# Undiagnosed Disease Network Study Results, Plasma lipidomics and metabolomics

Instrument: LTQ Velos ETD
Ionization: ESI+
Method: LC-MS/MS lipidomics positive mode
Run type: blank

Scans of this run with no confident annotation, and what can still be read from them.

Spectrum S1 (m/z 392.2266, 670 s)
95.9804 5;
97.0644 15 <C6H9O+>;
99.0438 16 <C5H7O2+>;
101.9226 6;
109.1458 5;
113.0593 14 <C6H9O2+>;
120.1294 6;
123.0813 7;
149.0231 100 <C8H5O3+>;
150.0265 44;
168.0347 7;
169.0852 8 <C9H13O3+>;
173.0450 5 <C7H9O5+>;
292.2549 6;
374.2157 5 <C18H32NO7+>
Annotation?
Tentative composition C18H34NO8+. The call may need more than this one scan. Confidence 0.58.
Possible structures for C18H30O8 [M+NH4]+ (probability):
- 0.26 C=C(C)C(=O)OCCOCCOCCOCCOCCOC(=O)C(=C)C
- 0.74 none of these

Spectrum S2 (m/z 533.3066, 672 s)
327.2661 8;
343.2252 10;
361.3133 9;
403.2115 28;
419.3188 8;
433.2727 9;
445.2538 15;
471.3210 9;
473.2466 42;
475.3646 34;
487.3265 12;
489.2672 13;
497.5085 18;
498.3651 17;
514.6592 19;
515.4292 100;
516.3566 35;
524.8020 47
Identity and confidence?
Tentative composition C28H46NaO8+. This scan alone may not settle the call.

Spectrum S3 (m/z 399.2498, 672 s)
98.9838 11 <H4O4P+>;
101.0957 15 <C6H13O+ from *CCOCCCC>;
123.0414 6;
124.9995 7 <C2H6O4P+>;
143.0102 23 <C2H8O5P+>;
181.0826 4;
183.0624 4;
199.0726 100 <C6H16O5P+>;
213.0541 6;
267.1196 8;
299.1613 20 <C12H28O6P+ from *OP(=O)(OCCOCCCC)OCCOCCCC>;
353.3192 7;
381.3148 7
Which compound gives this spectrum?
Likely Tri(butoxyethyl)phosphate, CCCCOCCOP(=O)(OCCOCCCC)OCCOCCCC (C18H39O7P, [M+H]+). Confidence 0.89.
Possible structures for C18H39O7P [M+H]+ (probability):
- 0.89 Tri(butoxyethyl)phosphate, CCCCOCCOP(=O)(OCCOCCCC)OCCOCCCC
- 0.11 none of these

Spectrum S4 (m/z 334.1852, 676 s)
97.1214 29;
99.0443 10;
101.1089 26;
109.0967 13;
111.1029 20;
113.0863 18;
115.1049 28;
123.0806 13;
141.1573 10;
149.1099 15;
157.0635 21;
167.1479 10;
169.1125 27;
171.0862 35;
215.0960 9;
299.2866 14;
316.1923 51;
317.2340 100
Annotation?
Low-mass fragments fit 123.0806 C8H11O+, 99.0443 C5H7O2+.

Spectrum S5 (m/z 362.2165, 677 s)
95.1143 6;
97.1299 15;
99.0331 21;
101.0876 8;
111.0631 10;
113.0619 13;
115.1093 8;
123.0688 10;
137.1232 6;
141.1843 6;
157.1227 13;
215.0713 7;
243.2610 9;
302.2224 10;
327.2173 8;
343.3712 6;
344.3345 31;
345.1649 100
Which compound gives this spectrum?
Composition C17H32NO7+; not identified further. This scan alone may not settle the call.

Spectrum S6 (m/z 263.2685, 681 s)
104.9920 11;
132.1381 100 <C7H18NO+>;
245.1528 6
Best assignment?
Tentative composition C14H35N2O2+. Confidence 0.74.

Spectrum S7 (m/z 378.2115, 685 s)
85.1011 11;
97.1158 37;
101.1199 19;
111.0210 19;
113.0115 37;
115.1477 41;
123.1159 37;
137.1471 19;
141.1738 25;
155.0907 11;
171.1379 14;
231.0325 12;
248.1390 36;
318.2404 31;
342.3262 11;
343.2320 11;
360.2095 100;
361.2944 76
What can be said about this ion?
Low-mass fragments fit 171.1379 C10H19O2+, 123.1159 C9H15+, 115.1477 C8H19+, 85.1011 C6H13+.

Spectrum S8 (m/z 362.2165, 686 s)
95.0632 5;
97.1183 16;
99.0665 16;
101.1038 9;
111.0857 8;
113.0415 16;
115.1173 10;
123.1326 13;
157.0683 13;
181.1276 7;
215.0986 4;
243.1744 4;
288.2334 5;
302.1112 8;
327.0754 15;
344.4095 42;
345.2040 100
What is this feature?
Composition C17H32NO7+; not identified further. This scan alone may not settle the call.

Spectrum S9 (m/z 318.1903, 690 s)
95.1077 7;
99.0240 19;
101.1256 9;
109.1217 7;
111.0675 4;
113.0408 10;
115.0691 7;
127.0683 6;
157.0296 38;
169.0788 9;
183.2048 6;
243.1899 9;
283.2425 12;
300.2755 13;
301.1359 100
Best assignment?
Composition C15H28NO6+; not identified further. This scan alone may not settle the call. Much of the strong signal is not assigned to this ion.

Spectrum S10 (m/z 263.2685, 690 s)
104.9920 10;
132.1381 100 <C7H18NO+>;
245.1528 6
What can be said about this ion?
Tentative composition C14H35N2O2+. Confidence 0.74.

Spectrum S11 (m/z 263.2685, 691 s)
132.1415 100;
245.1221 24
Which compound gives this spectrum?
Tentative composition C14H35N2O2+. This scan alone may not settle the call. Much of the strong signal is not assigned to this ion.

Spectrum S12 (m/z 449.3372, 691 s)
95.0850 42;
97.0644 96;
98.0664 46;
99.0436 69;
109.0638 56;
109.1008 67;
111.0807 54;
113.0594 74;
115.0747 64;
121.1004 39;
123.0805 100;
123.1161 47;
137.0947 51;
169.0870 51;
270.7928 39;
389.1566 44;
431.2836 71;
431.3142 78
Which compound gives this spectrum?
Tentative composition C26H45N2O4+. This scan alone may not settle the call.

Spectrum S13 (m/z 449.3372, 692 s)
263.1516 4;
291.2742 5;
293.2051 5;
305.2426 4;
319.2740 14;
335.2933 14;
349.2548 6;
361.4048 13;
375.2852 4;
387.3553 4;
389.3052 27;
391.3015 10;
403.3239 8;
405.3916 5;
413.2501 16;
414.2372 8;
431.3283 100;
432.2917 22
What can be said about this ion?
Tentative composition C26H45N2O4+. This scan alone may not settle the call.

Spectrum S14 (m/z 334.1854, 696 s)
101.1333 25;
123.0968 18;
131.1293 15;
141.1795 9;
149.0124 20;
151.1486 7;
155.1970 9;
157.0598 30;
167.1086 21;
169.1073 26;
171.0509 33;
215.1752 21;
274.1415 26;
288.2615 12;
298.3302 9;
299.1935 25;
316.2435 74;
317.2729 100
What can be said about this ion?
Low-mass fragments fit 157.0598 C6H9N2O3+, 131.1293 C5H15N4+.

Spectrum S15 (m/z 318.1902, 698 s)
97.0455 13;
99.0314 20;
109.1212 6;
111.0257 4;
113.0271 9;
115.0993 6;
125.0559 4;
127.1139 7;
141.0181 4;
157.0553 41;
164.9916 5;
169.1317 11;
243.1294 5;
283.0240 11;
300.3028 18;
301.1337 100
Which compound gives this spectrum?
Composition C15H28NO6+; not identified further. This scan alone may not settle the call. Much of the strong signal is not assigned to this ion.

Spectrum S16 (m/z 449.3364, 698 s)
97.0645 100 <C6H9O+>;
99.0432 46 <C5H7O2+>;
107.0853 28 <C8H11+>;
109.1009 44 <C8H13+>;
111.0437 35 <C6H7O2+>;
113.0598 36 <C6H9O2+>;
115.0757 63 <C6H11O2+>;
123.0803 52 <C8H11O+>;
151.1481 44 <C11H19+>;
193.0836 41;
203.8653 25;
327.1440 28;
340.2034 26;
361.1801 26;
375.0575 30;
387.3196 36;
431.3106 77;
444.4842 33
Identity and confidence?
Tentative composition C26H45N2O4+. Confidence 0.79.

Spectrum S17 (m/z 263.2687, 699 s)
104.9920 12;
132.1381 100 <C7H18NO+>;
245.1529 8
What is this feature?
Tentative composition C14H35N2O2+. Confidence 0.74.

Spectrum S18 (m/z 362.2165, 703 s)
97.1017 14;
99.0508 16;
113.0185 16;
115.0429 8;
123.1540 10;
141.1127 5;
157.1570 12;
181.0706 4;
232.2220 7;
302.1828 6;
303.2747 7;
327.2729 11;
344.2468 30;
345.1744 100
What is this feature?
Composition C17H32NO7+; not identified further. This scan alone may not settle the call.

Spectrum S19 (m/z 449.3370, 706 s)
97.0643 84 <C6H9O+>;
99.0439 80 <C5H7O2+>;
101.0592 53 <C5H9O2+>;
107.0849 43 <C8H11+>;
109.1011 71 <C8H13+>;
113.0592 66 <C6H9O2+>;
115.0750 56 <C6H11O2+>;
123.0802 56 <C8H11O+>;
123.1159 45 <C9H15+>;
125.0961 45 <C8H13O+>;
151.0748 43 <C9H11O2+>;
169.0860 45 <C9H13O3+>;
170.0879 47;
361.2628 41 <C25H33N2+>;
387.2976 40;
389.2352 67;
395.9045 44;
431.3165 100
What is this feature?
Tentative composition C26H45N2O4+. This scan alone may not settle the call. Confidence 0.86.

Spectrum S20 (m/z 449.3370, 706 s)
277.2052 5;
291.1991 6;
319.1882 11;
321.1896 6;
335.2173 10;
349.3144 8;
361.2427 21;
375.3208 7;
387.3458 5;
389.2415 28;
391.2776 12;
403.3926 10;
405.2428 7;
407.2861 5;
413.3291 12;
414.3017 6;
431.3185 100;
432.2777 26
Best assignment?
Tentative composition C26H45N2O4+. This scan alone may not settle the call.

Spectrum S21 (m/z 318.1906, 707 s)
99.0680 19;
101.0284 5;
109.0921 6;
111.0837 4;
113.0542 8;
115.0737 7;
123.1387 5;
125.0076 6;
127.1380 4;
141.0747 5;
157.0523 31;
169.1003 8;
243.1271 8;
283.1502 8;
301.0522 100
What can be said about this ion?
Composition C15H28NO6+; not identified further. This scan alone may not settle the call. Much of the strong signal is not assigned to this ion.

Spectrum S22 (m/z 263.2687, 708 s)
104.9921 13;
132.1382 100 <C7H18NO+>;
245.1534 6
Best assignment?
Tentative composition C14H35N2O2+. Confidence 0.74.

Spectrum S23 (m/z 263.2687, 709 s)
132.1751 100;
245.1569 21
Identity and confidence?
Tentative composition C14H35N2O2+. This scan alone may not settle the call. Much of the strong signal is not assigned to this ion.

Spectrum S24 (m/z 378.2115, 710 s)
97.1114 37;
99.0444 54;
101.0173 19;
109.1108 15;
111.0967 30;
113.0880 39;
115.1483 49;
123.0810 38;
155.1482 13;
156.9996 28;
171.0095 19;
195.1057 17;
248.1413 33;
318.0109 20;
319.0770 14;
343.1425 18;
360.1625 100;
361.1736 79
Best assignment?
Low-mass fragments fit 115.1483 C8H19+, 99.0444 C5H7O2+.

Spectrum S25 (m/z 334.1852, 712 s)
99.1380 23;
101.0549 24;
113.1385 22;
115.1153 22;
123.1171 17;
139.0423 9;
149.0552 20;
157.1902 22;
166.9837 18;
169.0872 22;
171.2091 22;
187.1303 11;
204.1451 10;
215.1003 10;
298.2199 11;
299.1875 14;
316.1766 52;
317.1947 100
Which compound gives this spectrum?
Low-mass fragments fit 123.1171 C9H15+.
